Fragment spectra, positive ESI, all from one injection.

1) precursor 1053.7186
84.0449 (17) C4H6NO+
84.0817 (3)
86.0970 (100) C5H12N+
102.0553 (12) C4H8NO2+
130.0500 (5) C5H8NO3+
132.1024 (5) C6H14NO2+
154.1590 (3)
170.1176 (5) C9H16NO2+
183.1131 (5) C9H15N2O2+
185.1648 (4)
199.1805 (19) C11H23N2O+
200.1644 (3)
201.1239 (16) C9H17N2O3+
212.2017 (5) C13H26NO+
215.1758 (3)
218.2149 (8)
218.2421 (11)
227.1758 (15) C12H23N2O2+
229.1187 (8) C10H17N2O4+
243.1341 (4)
245.1859 (6) C12H25N2O3+
253.2276 (3)
283.2012 (4)
324.2161 (11) C16H28N4O3+•
326.2445 (3)
328.1860 (9)
342.2359 (9) C12H32N5O6+
395.2623 (3)
437.2986 (6)
441.2674 (9) C16H37N6O8+
455.3099 (8)
554.3553 (3)
568.3923 (5)
667.4506 (4)
685.4484 (11)
1008.6501 (4)
Annotation: [M+NH4]+ of C53H93N7O13; a weak lead is CCCCCCCCCCCCC1CC(=O)NC(CCC(=O)O)C(=O)NC(CC(C)C)C(=O)NC(CC(C)C)C(=O)NC(C(C)C)C(=O)NC(CC(=O)O)C(=O)NC(CC(C)C)C(=O)NC(CC(C)C)C(=O)O1 or something close to it. Likely class: Peptidomimetics. RT = 6.1 min

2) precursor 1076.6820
164.0681 (1)
267.1675 (3)
320.2306 (17)
347.2415 (2)
348.2256 (2)
365.2522 (7)
366.2357 (4) C14H32N5O6+
368.1788 (3)
375.2730 (3)
391.2675 (27)
392.2443 (3)
463.2524 (11)
477.3311 (2)
481.2629 (21)
491.2882 (2)
562.3188 (2)
590.4132 (4)
594.3467 (15)
634.3051 (1)
636.4168 (2)
652.3144 (2)
689.4821 (10)
707.4308 (21)
716.4927 (1)
717.4727 (1)
734.5032 (2)
735.4870 (2)
744.5246 (1)
760.5187 (14)
765.3981 (1)
832.5035 (20)
850.5141 (11)
878.4816 (2)
963.5984 (15) C47H84N6NaO13+
1058.6724 (1) C53H93N7NaO13+ loss of H2O
1076.6815 (100) C53H95N7NaO14+ precursor
Annotation: [M+Na]+ of C53H95N7O14; a weak lead is CCC(C)CCCCCCCCC(O)CC(=O)NC(CCC(=O)O)C(=O)NC(CC(C)C)C(=O)NC(CC(C)C)C(=O)NC(C(=O)NC(CC(=O)O)C(=O)NC(CC(C)C)C(=O)NC(CC(C)C)C(=O)O)C(C)C or something close to it. Likely class: Carboxylic acids and derivatives. RT = 6.0 min.
Candidates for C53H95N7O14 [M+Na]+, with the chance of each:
CC(C)CCCCCCCCCC(O)CC(=O)NC(CCC(=O)O)C(=O)NC(CC(C)C)C(=O)NC(CC(C)C)C(=O)NC(C(=O)NC(CC(=O)O)C(=O)NC(CC(C)C)C(=O)NC(CC(C)C)C(=O)O)C(C)C 0.14
CCC(C)CCCCCCCCC(O)CC(=O)NC(CCC(=O)O)C(=O)NC(CC(C)C)C(=O)NC(CC(C)C)C(=O)NC(C(=O)NC(CC(=O)O)C(=O)NC(CC(C)C)C(=O)NC(CC(C)C)C(=O)O)C(C)C 0.13
Gageostatin B, CCC(C)CC(C)CCCCCC(O)CC(=O)NC(CCC(=O)O)C(=O)NC(CC(C)C)C(=O)NC(CC(C)C)C(=O)NC(C(=O)NC(CC(=O)O)C(=O)NC(CC(C)C)C(=O)NC(CC(C)C)C(=O)O)C(C)C 0.03
something else 0.70

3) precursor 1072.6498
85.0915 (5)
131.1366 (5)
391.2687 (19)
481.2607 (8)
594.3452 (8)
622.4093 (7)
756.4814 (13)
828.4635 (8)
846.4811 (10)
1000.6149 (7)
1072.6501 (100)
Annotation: Best ion formula, uncertain: C52H92N7O14S+. What was isolated is the M+2 isotope of that ion. RT = 6.1 min

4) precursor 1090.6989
85.9697 (3)
178.0177 (3)
215.1132 (3)
320.2298 (16) C13H30N5O4+
365.2546 (5)
366.2383 (4)
391.2678 (25)
411.1732 (3)
463.2530 (8)
481.2663 (15)
590.4357 (3)
590.6512 (3)
594.3497 (15)
604.4261 (6)
648.6587 (3) C47H84+•
703.4962 (9)
707.4313 (20)
749.5211 (4)
774.5339 (13)
846.5229 (22)
864.5320 (11)
977.6147 (13) C48H86N6NaO13+
1058.6349 (9)
1090.6958 (100) C54H97N7NaO14+ precursor
Annotation: Best ion formula, uncertain: C54H97N7NaO14+. This ion alone may not settle the call. RT = 6.1 min

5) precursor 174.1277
65.8807 (4)
118.0648 (7) C8H8N+ loss of C4H8
132.0808 (26) C9H10N+ loss of C3H6
145.0890 (6) C10H11N+•
159.1038 (12) C11H13N+•
159.8348 (4)
169.0339 (4)
174.1277 (100) C12H16N+ precursor
Annotation: [M+H]+ of C12H15N; a weak lead is 2,2,4-Trimethyl-1,2-dihydroquinoline, CC1=CC(C)(C)Nc2ccccc21 or something close to it. RT = 6.2 min.
Candidates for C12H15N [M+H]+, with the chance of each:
2,2,4-Trimethyl-1,2-dihydroquinoline, CC1=CC(C)(C)Nc2ccccc21 0.38
something else 0.62

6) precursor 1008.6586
72.0814 (12) C4H10N+
84.0449 (18) C4H6NO+
86.0969 (100) C5H12N+
102.0553 (14) C4H8NO2+
130.0500 (6) C5H8NO3+
132.1020 (4) C6H14NO2+
154.1591 (5) C10H20N+
170.1176 (4) C9H16NO2+
183.1128 (5) C9H15N2O2+
185.1648 (6) C10H21N2O+
195.1743 (4)
199.1805 (22) C11H23N2O+
200.1646 (3)
201.1233 (17) C9H17N2O3+
212.2009 (5) C13H26NO+
213.1597 (4)
215.1028 (3)
227.1753 (20) C12H23N2O2+
229.1182 (9) C10H17N2O4+
245.1859 (6) C12H25N2O3+
255.1702 (3)
267.2429 (3)
283.2015 (4)
296.2226 (3)
314.2361 (3)
324.2175 (16) C18H30NO4+
328.1864 (10) C15H26N3O5+
342.2266 (11) C16H30N4O4+•
360.2118 (2)
395.2647 (4)
437.3011 (7) C24H41N2O5+
441.2704 (10)
455.3120 (9) C24H43N2O6+
550.3845 (2)
568.3943 (5)
685.4491 (6)
Annotation: C51H90N7O13+; most likely C51H89N7O13 as [M+H]+. No structure assigned. Likely class: Peptidomimetics. RT = 6.1 min.
Candidates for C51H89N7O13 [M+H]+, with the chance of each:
Surfactin A, CC(C)CCCCCCCC1CC(=O)NC(CCC(=O)O)C(=O)NC(CC(C)C)C(=O)NC(CC(C)C)C(=O)NC(C(C)C)C(=O)NC(CC(=O)O)C(=O)NC(CC(C)C)C(=O)NC(CC(C)C)C(=O)O1 0.30
CCC(C)CCCCCCC1CC(=O)NC(CCC(=O)O)C(=O)NC(CC(C)C)C(=O)NC(CC(C)C)C(=O)NC(C(C)C)C(=O)NC(CC(=O)O)C(=O)NC(CC(C)C)C(=O)NC(C(C)CC)C(=O)O1 0.16
CCC(C)CCCCCCC1CC(=O)NC(CCC(=O)O)C(=O)NC(CC(C)C)C(=O)NC(CC(C)C)C(=O)NC(C(C)C)C(=O)NC(CC(=O)O)C(=O)NC(CC(C)C)C(=O)NC(CC(C)C)C(=O)O1 0.16
CCC(C)C1NC(=O)C(CC(C)C)NC(=O)C(CC(=O)O)NC(=O)C(C(C)C)NC(=O)C(CC(C)C)NC(=O)C(CC(C)C)NC(=O)C(CCC(=O)O)NC(=O)CC(CCCCCCCC(C)C)OC1=O 0.13
something else 0.25

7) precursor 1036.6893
72.0814 (12) C4H10N+
84.0449 (20) C4H6NO+
86.0969 (100) C5H12N+
102.0553 (16) C4H8NO2+
130.0499 (6) C5H8NO3+
132.1020 (4) C6H14NO2+
154.1590 (6) C10H20N+
170.1176 (5) C9H16NO2+
183.1128 (6) C9H15N2O2+
185.1648 (7) C10H21N2O+
199.1805 (22) C11H23N2O+
200.1644 (3)
201.1233 (18) C9H17N2O3+
213.1597 (4)
215.1027 (3)
227.1753 (20) C12H23N2O2+
229.1182 (10) C10H17N2O4+
240.2320 (5) C15H30NO+
245.1859 (6) C12H25N2O3+
255.1702 (3)
283.2019 (4) C15H27N2O3+
296.1970 (3)
324.2534 (4)
326.2437 (3)
328.1866 (10) C15H26N3O5+
342.2025 (7) C16H28N3O5+
342.2635 (3)
352.2480 (15) C20H34NO4+
360.2130 (3)
370.2585 (13)
395.2653 (4)
441.2704 (11)
465.3321 (6)
483.3430 (10) C26H47N2O6+
596.4265 (5)
685.4490 (6)
Annotation: C53H94N7O13+; most likely C53H93N7O13 as [M+H]+. No structure assigned. Likely class: Peptidomimetics. RT = 6.2 min.
Candidates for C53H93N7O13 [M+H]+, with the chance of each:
Surfactin C, CC(C)CCCCCCCCCC1CC(O)=NC(CCC(=O)O)C(O)=NC(CC(C)C)C(O)=NC(CC(C)C)C(O)=NC(C(C)C)C(O)=NC(CC(=O)O)C(O)=NC(CC(C)C)C(O)=NC(CC(C)C)C(=O)O1 0.30
CCCCCCCCCCCCC1CC(=O)NC(CCC(=O)O)C(=O)NC(CC(C)C)C(=O)NC(CC(C)C)C(=O)NC(C(C)C)C(=O)NC(CC(=O)O)C(=O)NC(CC(C)C)C(=O)NC(CC(C)C)C(=O)O1 0.15
CC(C)CCCCCCCCCCC1OC(=O)C(CC(C)C)NC(=O)C(CC(C)C)NC(=O)C(CC(=O)O)NC(=O)C(C(C)C)NC(=O)C(CC(C)C)NC(=O)C(CC(C)C)NC(=O)C(CCC(=O)O)NC1=O 0.07
CCC(C)CCCCCCCCC1CC(O)=NC(CCC(=O)O)C(O)=NC(CC(C)C)C(O)=NC(CC(C)C)C(O)=NC(C(C)C)C(O)=NC(CC(=O)O)C(O)=NC(CC(C)C)C(O)=NC(CC(C)C)C(=O)O1 0.06
CCC(C)CCCCCCCCC1CC(=O)NC(CCC(=O)O)C(=O)NC(CC(C)C)C(=O)NC(CC(C)C)C(=O)NC(C(C)C)C(=O)NC(CC(=O)O)C(=O)NC(CC(C)C)C(=O)NC(C(C)CC)C(=O)O1 0.05
something else 0.37

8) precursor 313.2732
55.0550 (8) C4H7+
57.0342 (37) C3H5O+
57.0706 (100) C4H9+
67.0549 (14) C5H7+
69.0704 (19) C5H9+
71.0861 (73) C5H11+
81.0704 (22) C6H9+
83.0861 (23) C6H11+
85.0655 (2)
85.1017 (41) C6H13+
89.0602 (6)
95.0860 (33) C7H11+
97.1014 (10) C7H13+
103.0754 (5) C5H11O2+
109.1013 (18) C8H13+
111.1164 (2)
118.8532 (1)
123.1170 (6) C9H15+
128.0860 (1)
137.1326 (3)
239.2358 (3)
257.2479 (7) C16H33O2+ loss of C3H4O
313.2734 (62) C19H37O3+ precursor
Annotation: Likely the lipid MG 16:0 (C19H38O4, [M+H-H2O]+). RT = 6.1 min

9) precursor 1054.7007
84.0449 (20) C4H6NO+
86.0969 (100) C5H12N+
102.0553 (38) C4H8NO2+
130.0500 (4)
132.1020 (2)
154.1590 (2)
183.1126 (3)
185.1650 (7) C10H21N2O+
199.1805 (26) C11H23N2O+
201.1234 (15) C9H17N2O3+
205.1948 (2)
213.1596 (4)
215.1027 (4)
223.2056 (3)
227.1753 (27) C12H23N2O2+
229.1183 (8) C10H17N2O4+
240.2320 (22) C15H30NO+
245.1859 (5) C12H25N2O3+
258.2428 (3)
326.2433 (3)
328.1864 (11) C15H26N3O5+
342.2032 (4)
342.2639 (16) C19H36NO4+
352.2486 (5) C20H34NO4+
360.2125 (2)
370.2585 (69)
395.2650 (3)
413.2750 (2)
441.2706 (16)
455.2851 (2)
459.2798 (2)
465.3307 (3)
483.3427 (37) C26H47N2O6+
554.3521 (2)
596.4270 (9) C32H58N3O7+
685.4487 (7)
Annotation: [M+H]+ of C53H95N7O14; a weak lead is CCC(C)CCCCCCCCC(O)CC(=O)NC(CCC(=O)O)C(=O)NC(CC(C)C)C(=O)NC(CC(C)C)C(=O)NC(C(=O)NC(CC(=O)O)C(=O)NC(CC(C)C)C(=O)NC(CC(C)C)C(=O)O)C(C)C or something close to it. Likely class: Carboxylic acids and derivatives. RT = 6.0 min.
Candidates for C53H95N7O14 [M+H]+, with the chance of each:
CCC(C)CCCCCCCCC(O)CC(=O)NC(CCC(=O)O)C(=O)NC(CC(C)C)C(=O)NC(CC(C)C)C(=O)NC(C(=O)NC(CC(=O)O)C(=O)NC(CC(C)C)C(=O)NC(CC(C)C)C(=O)O)C(C)C 0.19
CC(C)CCCCCCCCCC(O)CC(=O)NC(CCC(=O)O)C(=O)NC(CC(C)C)C(=O)NC(CC(C)C)C(=O)NC(C(=O)NC(CC(=O)O)C(=O)NC(CC(C)C)C(=O)NC(CC(C)C)C(=O)O)C(C)C 0.12
Gageostatin B, CCC(C)CC(C)CCCCCC(O)CC(=O)NC(CCC(=O)O)C(=O)NC(CC(C)C)C(=O)NC(CC(C)C)C(=O)NC(C(=O)NC(CC(=O)O)C(=O)NC(CC(C)C)C(=O)NC(CC(C)C)C(=O)O)C(C)C 0.05
something else 0.64

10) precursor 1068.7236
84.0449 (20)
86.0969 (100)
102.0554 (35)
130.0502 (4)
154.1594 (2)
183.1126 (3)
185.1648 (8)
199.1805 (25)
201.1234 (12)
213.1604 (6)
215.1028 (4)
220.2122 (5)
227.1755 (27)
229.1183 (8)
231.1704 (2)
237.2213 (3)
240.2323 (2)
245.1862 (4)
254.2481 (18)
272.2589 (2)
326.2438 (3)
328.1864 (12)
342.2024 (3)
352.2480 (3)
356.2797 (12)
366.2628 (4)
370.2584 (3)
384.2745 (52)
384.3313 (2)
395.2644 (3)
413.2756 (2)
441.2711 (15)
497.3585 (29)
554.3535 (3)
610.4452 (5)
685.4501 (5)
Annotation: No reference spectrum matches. No confident formula. Small ions: 102.0554 C4H8NO2+, 86.0969 C5H12N+, 84.0449 C4H6NO+. Often a marker: 86.0969 (leucine or isoleucine immonium), 84.0449 (glutamate or glutamine fragment); isomers are possible. RT = 6.1 min

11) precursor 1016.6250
112.9545 (4)
156.0266 (1)
164.0687 (1)
254.1431 (1)
267.1679 (2) C12H24N2NaO3+
306.2164 (1) C15H29N3NaO2+
320.2312 (12) C16H31N3NaO2+
332.1831 (3)
348.2253 (1) C14H30N5O5+
365.2518 (5)
366.2357 (2) C14H32N5O6+
368.1826 (1)
375.2753 (2)
377.2545 (2)
391.2681 (18)
391.3255 (1)
417.2720 (1)
463.2518 (7)
467.2508 (1)
481.2627 (13)
481.3372 (1)
530.3579 (4)
576.3602 (2)
594.3466 (9)
629.4241 (9)
674.4462 (3)
675.4302 (2)
684.4707 (1)
693.4114 (1) C38H58N2NaO8+
700.4616 (13)
707.4313 (8)
772.4459 (10)
790.4574 (9)
903.5389 (9)
944.6450 (2)
1016.6247 (100) C50H87N7NaO13+ precursor
Annotation: [M+Na]+ of C50H87N7O13; a weak lead is Lipopeptide NO, CC(C)CCCCCCC1CC(=O)NC(CCC(=O)O)C(=O)NC(CC(C)C)C(=O)NC(CC(C)C)C(=O)NC(C(C)C)C(=O)NC(CC(=O)O)C(=O)NC(CC(C)C)C(=O)NC(CC(C)C)C(=O)O1 or something close to it. Likely class: Peptidomimetics. RT = 6.0 min.
Candidates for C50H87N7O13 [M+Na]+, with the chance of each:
Lipopeptide NO, CC(C)CCCCCCC1CC(=O)NC(CCC(=O)O)C(=O)NC(CC(C)C)C(=O)NC(CC(C)C)C(=O)NC(C(C)C)C(=O)NC(CC(=O)O)C(=O)NC(CC(C)C)C(=O)NC(CC(C)C)C(=O)O1 0.16
CCCCCCCCCC1CC(=O)NC(CCC(=O)O)C(=O)NC(CC(C)C)C(=O)NC(CC(C)C)C(=O)NC(C(C)C)C(=O)NC(CC(=O)O)C(=O)NC(CC(C)C)C(=O)NC(CC(C)C)C(=O)O1 0.09
CCC(C)C1NC(=O)C(CC(C)C)NC(=O)C(CC(=O)O)NC(=O)C(C(C)C)NC(=O)C(CC(C)C)NC(=O)C(CC(C)C)NC(=O)C(CCC(=O)O)NC(=O)CC(CCCCCCC(C)C)OC1=O (in silico) 0.03
something else 0.72

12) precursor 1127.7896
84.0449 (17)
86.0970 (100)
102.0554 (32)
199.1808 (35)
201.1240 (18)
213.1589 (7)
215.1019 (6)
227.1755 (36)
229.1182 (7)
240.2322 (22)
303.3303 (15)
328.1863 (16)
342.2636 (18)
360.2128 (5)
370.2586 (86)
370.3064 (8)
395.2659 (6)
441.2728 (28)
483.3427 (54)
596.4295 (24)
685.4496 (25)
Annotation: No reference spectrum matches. No confident formula. Small ions: 102.0554 C4H8NO2+, 86.0970 C5H12N+, 84.0449 C4H6NO+. Often a marker: 86.0970 (leucine or isoleucine immonium), 84.0449 (glutamate or glutamine fragment); isomers are possible. RT = 6.1 min

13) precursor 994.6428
72.0814 (14) C4H10N+
84.0449 (18) C4H6NO+
86.0969 (100) C5H12N+
102.0553 (15) C4H8NO2+
130.0498 (7) C5H8NO3+
132.1017 (4)
154.1588 (5) C10H20N+
170.1173 (5) C9H16NO2+
181.1586 (6) C12H21O+
183.1125 (5) C9H15N2O2+
185.1649 (7) C10H21N2O+
198.1853 (5) C12H24NO+
199.1804 (21) C11H23N2O+
200.1644 (3)
201.1233 (17) C9H17N2O3+
213.1596 (5) C11H21N2O2+
215.1034 (3)
227.1752 (20) C12H23N2O2+
229.1182 (9) C10H17N2O4+
245.1858 (6) C12H25N2O3+
282.2083 (4)
283.2021 (4)
296.1948 (3)
300.2188 (3)
310.2014 (16) C17H28NO4+
326.2433 (3)
328.1823 (5)
328.2130 (10)
342.1982 (6)
360.2132 (3)
395.2607 (4) C15H35N6O6+
423.2876 (8) C24H35N6O+
441.2776 (13) C27H33N6+
536.3672 (4)
554.3736 (7)
685.4496 (6)
Annotation: C50H88N7O13+; most likely C50H87N7O13 as [M+H]+. No structure assigned. Likely class: Peptidomimetics. RT = 6.0 min.
Candidates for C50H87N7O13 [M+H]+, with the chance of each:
CCCCCCCCCC1CC(=O)NC(CCC(=O)O)C(=O)NC(CC(C)C)C(=O)NC(CC(C)C)C(=O)NC(C(C)C)C(=O)NC(CC(=O)O)C(=O)NC(CC(C)C)C(=O)NC(CC(C)C)C(=O)O1 0.23
Lipopeptide NO, CC(C)CCCCCCC1CC(=O)NC(CCC(=O)O)C(=O)NC(CC(C)C)C(=O)NC(CC(C)C)C(=O)NC(C(C)C)C(=O)NC(CC(=O)O)C(=O)NC(CC(C)C)C(=O)NC(CC(C)C)C(=O)O1 0.20
something else 0.57

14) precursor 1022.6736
72.0814 (12) C4H10N+
84.0449 (19) C4H6NO+
86.0969 (100) C5H12N+
102.0553 (15) C4H8NO2+
130.0500 (6) C5H8NO3+
132.1020 (4) C6H14NO2+
154.1591 (5) C10H20N+
170.1173 (4) C9H16NO2+
183.1129 (6) C9H15N2O2+
185.1649 (7) C10H21N2O+
199.1805 (24) C11H23N2O+
200.1646 (3)
201.1233 (17) C9H17N2O3+
209.1898 (4)
213.1597 (4) C11H21N2O2+
215.1026 (3)
226.2165 (6) C14H28NO+
227.1753 (23) C12H23N2O2+
229.1182 (10) C10H17N2O4+
245.1860 (6) C12H25N2O3+
283.2014 (4) C15H27N2O3+
296.1964 (3)
310.2377 (5) C18H32NO3+
326.2441 (3)
328.1861 (12) C13H24N6O4+•
328.2474 (3)
338.2327 (18) C19H32NO4+
342.2020 (8)
356.2429 (16) C19H34NO5+
395.2652 (5)
441.2708 (13)
451.3167 (8) C25H43N2O5+
469.3273 (12) C25H45N2O6+
564.4000 (3)
582.4111 (7)
685.4492 (7)
Annotation: C52H92N7O13+; most likely C52H91N7O13 as [M+H]+. No structure assigned. Likely class: Peptidomimetics. RT = 6.2 min.
Candidates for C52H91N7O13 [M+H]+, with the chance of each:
Surfactin B, CC(C)CCCCCCCCC1CC(=O)NC(CCC(=O)O)C(=O)NC(CC(C)C)C(=O)NC(CC(C)C)C(=O)NC(C(C)C)C(=O)NC(CC(=O)O)C(=O)NC(CC(C)C)C(=O)NC(CC(C)C)C(=O)O1 0.30
CCC(C)CCCCCCCC1CC(=O)NC(CCC(=O)O)C(=O)NC(CC(C)C)C(=O)NC(CC(C)C)C(=O)NC(C(C)C)C(=O)NC(CC(=O)O)C(=O)NC(CC(C)C)C(=O)NC(CC(C)C)C(=O)O1 0.17
CCC(C)C1NC(=O)C(CC(C)C)NC(=O)C(CC(=O)O)NC(=O)C(C(C)C)NC(=O)C(CC(C)C)NC(=O)C(CC(C)C)NC(=O)C(CCC(=O)O)NC(=O)CC(CCCCCCCCC(C)C)OC1=O 0.16
Surfactin, CCCCCCCCCCCC1CC(=O)NC(CCC(=O)O)C(=O)NC(CC(C)C)C(=O)NC(CC(C)C)C(=O)NC(C(C)C)C(=O)NC(CC(=O)O)C(=O)NC(CC(C)C)C(=O)NC(CC(C)C)C(=O)O1 0.09
something else 0.28

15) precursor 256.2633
55.0549 (1) C4H7+
57.0706 (11) C4H9+
60.9221 (1)
64.0641 (1)
64.0673 (1)
69.0703 (2) C5H9+
71.0498 (1) C4H7O+
71.0861 (3) C5H11+
74.0606 (4) C3H8NO+
83.0860 (1) C6H11+
85.1015 (2) C6H13+
88.0762 (16) C4H10NO+
97.1015 (1) C7H13+
100.0760 (1) C5H10NO+
100.1188 (1)
102.0917 (8) C5H12NO+
116.1074 (3) C6H14NO+
130.1225 (1) C7H16NO+
158.1534 (1) C9H20NO+ loss of C7H14
182.0962 (1)
256.2633 (100) C16H34NO+ precursor
Annotation: Likely Palmitamide, CCCCCCCCCCCCCCCC(N)=O or a close isomer (C16H33NO, [M+H]+). Likely class: Fatty Acyls. RT = 6.1 min.
Candidates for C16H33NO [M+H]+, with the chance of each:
Palmitamide, CCCCCCCCCCCCCCCC(N)=O 0.88
something else 0.12

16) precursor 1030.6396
156.0269 (1)
164.0681 (1)
218.2097 (1) C8H24N7+
221.1625 (1)
267.1677 (3)
278.1840 (1)
320.2306 (15)
346.1984 (4)
347.2411 (1) C14H31N6O4+
348.2260 (2)
365.2521 (6)
366.2360 (3)
368.1790 (2)
375.2733 (3)
391.2675 (24)
431.2897 (2)
463.2523 (8)
481.2631 (16)
544.3726 (4)
571.3814 (1)
590.3763 (2)
594.3469 (10)
625.4300 (1)
643.4403 (10)
670.4487 (1)
688.4638 (2)
689.4448 (2)
696.4653 (1)
698.4836 (1)
707.4310 (10)
714.4771 (13)
786.4615 (8)
804.4720 (8)
917.5563 (9) C45H78N6NaO12+
958.6570 (2) C49H89N7NaO10+ loss of C2O3
1030.6399 (100) C51H89N7NaO13+ precursor
Annotation: C51H89N7NaO13+; most likely C51H89N7O13 as [M+Na]+. No structure assigned. RT = 6.1 min.
Candidates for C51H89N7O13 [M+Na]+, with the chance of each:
Surfactin A, CC(C)CCCCCCCC1CC(=O)NC(CCC(=O)O)C(=O)NC(CC(C)C)C(=O)NC(CC(C)C)C(=O)NC(C(C)C)C(=O)NC(CC(=O)O)C(=O)NC(CC(C)C)C(=O)NC(CC(C)C)C(=O)O1 0.17
CCC(C)C1NC(=O)C(CC(C)C)NC(=O)C(CC(=O)O)NC(=O)C(C(C)C)NC(=O)C(CC(C)C)NC(=O)C(CC(C)C)NC(=O)C(CCC(=O)O)NC(=O)CC(CCCCCCCC(C)C)OC1=O 0.08
CCC(C)CCCCCCC1CC(=O)NC(CCC(=O)O)C(=O)NC(CC(C)C)C(=O)NC(CC(C)C)C(=O)NC(C(C)C)C(=O)NC(CC(=O)O)C(=O)NC(CC(C)C)C(=O)NC(CC(C)C)C(=O)O1 0.08
CCC(C)CCCCCCC1CC(=O)NC(CCC(=O)O)C(=O)NC(CC(C)C)C(=O)NC(CC(C)C)C(=O)NC(C(C)C)C(=O)NC(CC(=O)O)C(=O)NC(CC(C)C)C(=O)NC(C(C)CC)C(=O)O1 0.06
Gageostatin C, CCC(C)CC(C)CCCC=CC(=O)NC(CCC(=O)O)C(=O)NC(CC(C)C)C(=O)NC(CC(C)C)C(=O)NC(C(=O)NC(CC(=O)O)C(=O)NC(CC(C)C)C(=O)NC(CC(C)C)C(=O)O)C(C)C 0.03
something else 0.58

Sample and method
Listed for the study as a whole: Botrytis cinerea, Bacillus subtilis
MS platform: Q Exactive HF
Method: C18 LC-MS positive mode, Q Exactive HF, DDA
Study: Botrytis-Bacillus - Interaction
Tags: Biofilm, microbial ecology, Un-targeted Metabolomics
